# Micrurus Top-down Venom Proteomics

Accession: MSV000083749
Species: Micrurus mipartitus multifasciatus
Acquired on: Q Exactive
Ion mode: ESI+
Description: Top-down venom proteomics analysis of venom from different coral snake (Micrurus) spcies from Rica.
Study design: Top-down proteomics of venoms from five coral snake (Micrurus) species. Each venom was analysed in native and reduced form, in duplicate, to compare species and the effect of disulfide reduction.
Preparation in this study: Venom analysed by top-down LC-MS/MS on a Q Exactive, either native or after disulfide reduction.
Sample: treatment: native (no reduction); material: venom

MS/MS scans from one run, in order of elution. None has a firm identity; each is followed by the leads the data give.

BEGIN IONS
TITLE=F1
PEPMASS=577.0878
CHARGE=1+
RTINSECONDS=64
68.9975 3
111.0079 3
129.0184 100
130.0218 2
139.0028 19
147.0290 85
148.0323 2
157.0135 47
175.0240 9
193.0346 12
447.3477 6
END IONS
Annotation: Small ions: 157.0135 C6H5O5+, 147.0290 C5H7O5+, 129.0184 C5H5O4+.

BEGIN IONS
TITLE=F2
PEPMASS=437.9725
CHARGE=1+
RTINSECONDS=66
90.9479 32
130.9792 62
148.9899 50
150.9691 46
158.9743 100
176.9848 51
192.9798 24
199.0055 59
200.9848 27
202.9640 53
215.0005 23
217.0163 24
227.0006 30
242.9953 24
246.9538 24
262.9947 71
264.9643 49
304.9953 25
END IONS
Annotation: Likely inorganic or metal-containing ion.

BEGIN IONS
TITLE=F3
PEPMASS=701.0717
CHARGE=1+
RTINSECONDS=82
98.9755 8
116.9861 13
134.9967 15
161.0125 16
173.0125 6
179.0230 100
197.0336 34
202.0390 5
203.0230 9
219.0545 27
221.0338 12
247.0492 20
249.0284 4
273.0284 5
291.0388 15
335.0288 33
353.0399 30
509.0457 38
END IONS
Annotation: Formula candidates: C25H27NaO20P+ 0.13.
